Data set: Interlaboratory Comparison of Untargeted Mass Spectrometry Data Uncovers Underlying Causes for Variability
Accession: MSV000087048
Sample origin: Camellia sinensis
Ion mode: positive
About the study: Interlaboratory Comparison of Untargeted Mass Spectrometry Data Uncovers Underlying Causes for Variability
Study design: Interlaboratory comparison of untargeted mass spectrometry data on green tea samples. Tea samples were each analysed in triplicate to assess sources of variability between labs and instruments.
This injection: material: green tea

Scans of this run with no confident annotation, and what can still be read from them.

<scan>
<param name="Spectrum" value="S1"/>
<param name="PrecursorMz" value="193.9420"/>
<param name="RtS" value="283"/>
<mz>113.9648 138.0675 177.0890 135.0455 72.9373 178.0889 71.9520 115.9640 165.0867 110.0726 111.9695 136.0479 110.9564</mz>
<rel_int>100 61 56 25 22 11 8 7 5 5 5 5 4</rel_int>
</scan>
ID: Likely inorganic or metal-containing ion. Confidence 0.80.

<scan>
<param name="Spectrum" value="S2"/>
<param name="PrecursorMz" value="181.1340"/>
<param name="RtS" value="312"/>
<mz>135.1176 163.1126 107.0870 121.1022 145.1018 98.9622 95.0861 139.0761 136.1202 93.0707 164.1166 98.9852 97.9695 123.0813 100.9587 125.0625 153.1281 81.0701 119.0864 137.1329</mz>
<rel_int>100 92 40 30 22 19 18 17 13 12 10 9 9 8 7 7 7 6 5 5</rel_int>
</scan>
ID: Best ion formula, uncertain: C10H17N2O+. This ion alone may not settle the call.

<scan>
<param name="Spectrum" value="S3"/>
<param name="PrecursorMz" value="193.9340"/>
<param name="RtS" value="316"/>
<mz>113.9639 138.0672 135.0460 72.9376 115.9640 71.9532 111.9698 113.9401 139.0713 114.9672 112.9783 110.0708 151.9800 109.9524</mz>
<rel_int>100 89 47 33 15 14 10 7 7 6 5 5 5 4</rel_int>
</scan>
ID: Likely inorganic or metal-containing ion. Confidence 0.80.

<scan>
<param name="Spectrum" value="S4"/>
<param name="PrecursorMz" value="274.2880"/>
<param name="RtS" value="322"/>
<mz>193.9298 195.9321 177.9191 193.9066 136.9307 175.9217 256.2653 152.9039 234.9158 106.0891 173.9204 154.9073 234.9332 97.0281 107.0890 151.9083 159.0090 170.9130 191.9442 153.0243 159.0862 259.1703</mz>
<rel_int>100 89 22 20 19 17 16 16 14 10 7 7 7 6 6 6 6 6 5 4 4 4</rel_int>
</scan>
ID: Likely inorganic or metal-containing ion. Confidence 0.80.

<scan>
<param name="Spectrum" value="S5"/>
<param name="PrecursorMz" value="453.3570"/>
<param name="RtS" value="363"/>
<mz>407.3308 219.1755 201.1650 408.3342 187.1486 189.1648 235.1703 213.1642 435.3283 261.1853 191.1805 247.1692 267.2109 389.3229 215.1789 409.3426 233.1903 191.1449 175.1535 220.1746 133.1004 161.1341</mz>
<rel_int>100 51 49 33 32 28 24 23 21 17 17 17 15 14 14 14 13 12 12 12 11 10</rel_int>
<ion>"" "C15H23O+" "C15H21+" "" "C14H19+" "C14H21+" "C15H23O2+" "C16H21+" "" "" "C14H23+" "C16H23O2+" "" "C22H45O5+ (loss of C5H4)" "C16H23+" "" "C16H25O+" "C13H19O+" "" "" "C10H13+" "C12H17+"</ion>
</scan>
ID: Composition C27H49O5+; not identified further. Likely class: Steroids and steroid derivatives. Confidence 0.97.

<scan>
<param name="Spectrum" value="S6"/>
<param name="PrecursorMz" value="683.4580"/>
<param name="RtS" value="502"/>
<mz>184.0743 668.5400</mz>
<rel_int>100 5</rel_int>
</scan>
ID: Likely siloxane background ion. A better scan would help confirm this. Confidence 0.93.

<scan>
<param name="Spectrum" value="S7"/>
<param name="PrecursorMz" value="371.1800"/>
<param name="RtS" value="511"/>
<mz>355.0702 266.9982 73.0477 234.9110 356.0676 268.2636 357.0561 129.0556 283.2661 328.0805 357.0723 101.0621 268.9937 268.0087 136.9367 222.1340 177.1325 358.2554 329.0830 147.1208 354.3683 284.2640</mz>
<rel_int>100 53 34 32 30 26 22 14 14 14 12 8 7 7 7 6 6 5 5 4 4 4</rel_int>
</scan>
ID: Likely siloxane background ion. Confidence 0.95.

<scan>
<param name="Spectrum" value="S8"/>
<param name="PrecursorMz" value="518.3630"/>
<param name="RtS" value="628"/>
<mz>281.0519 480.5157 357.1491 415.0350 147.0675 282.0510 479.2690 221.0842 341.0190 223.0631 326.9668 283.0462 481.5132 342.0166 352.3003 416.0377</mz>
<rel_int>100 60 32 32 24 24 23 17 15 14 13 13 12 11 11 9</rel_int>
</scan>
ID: Likely siloxane background ion. Confidence 0.95.

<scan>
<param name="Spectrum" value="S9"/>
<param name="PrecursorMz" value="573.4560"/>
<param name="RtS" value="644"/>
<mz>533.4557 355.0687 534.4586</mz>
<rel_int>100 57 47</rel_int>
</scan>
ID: Likely siloxane background ion. A better scan would help confirm this. Confidence 0.93.

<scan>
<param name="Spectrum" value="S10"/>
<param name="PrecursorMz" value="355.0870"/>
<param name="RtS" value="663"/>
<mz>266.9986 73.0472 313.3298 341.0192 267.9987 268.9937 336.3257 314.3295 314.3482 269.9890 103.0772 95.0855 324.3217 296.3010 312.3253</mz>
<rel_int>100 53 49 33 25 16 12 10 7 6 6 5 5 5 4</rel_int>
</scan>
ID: Likely siloxane background ion. Confidence 0.95.

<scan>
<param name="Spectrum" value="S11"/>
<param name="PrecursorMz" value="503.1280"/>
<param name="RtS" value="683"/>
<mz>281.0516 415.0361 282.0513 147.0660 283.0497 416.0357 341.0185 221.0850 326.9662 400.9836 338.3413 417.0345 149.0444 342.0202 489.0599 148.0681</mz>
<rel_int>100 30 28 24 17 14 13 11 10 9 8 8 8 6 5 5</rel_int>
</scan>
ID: Likely siloxane background ion. Confidence 0.95.

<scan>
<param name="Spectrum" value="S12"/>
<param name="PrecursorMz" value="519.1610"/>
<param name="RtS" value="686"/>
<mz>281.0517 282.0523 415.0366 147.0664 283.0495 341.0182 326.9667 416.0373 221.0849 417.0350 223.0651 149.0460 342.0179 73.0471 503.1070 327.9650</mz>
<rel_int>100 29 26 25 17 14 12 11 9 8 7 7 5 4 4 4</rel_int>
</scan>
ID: Likely siloxane background ion. Confidence 0.95.

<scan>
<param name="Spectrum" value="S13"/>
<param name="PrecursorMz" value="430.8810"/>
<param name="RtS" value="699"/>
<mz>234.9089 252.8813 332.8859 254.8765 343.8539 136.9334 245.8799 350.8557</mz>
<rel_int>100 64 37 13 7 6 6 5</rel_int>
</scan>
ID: Likely inorganic or metal-containing ion. Confidence 0.80.

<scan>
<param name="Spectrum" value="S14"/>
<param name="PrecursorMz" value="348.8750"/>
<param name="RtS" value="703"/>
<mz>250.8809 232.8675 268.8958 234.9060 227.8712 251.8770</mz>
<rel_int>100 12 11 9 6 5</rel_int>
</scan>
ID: Likely inorganic or metal-containing ion. Confidence 0.80.

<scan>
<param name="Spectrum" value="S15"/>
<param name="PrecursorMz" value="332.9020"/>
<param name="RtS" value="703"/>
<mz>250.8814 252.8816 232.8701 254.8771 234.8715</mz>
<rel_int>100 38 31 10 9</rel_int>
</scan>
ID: Likely inorganic or metal-containing ion. Confidence 0.80.

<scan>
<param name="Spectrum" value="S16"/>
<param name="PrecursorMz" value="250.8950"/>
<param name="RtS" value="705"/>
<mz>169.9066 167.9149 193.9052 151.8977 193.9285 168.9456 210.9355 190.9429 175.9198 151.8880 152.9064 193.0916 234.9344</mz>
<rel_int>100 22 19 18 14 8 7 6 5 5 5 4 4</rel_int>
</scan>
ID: Likely inorganic or metal-containing ion. Confidence 0.80.

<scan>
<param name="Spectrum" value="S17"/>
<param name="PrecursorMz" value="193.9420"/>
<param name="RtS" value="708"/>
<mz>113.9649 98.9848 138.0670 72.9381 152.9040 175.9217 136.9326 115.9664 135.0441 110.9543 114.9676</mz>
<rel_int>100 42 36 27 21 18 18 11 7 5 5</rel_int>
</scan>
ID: Likely inorganic or metal-containing ion. Confidence 0.80.

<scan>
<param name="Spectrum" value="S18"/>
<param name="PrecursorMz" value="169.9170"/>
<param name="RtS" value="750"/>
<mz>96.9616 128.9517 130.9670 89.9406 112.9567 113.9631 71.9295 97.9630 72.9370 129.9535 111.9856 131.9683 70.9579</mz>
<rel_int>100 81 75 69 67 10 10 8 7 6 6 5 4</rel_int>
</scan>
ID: Likely inorganic or metal-containing ion. Confidence 0.80.

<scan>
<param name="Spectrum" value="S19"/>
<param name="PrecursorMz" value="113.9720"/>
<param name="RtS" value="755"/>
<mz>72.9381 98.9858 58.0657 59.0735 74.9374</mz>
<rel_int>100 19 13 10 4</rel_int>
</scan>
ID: Likely inorganic or metal-containing ion. Confidence 0.80.
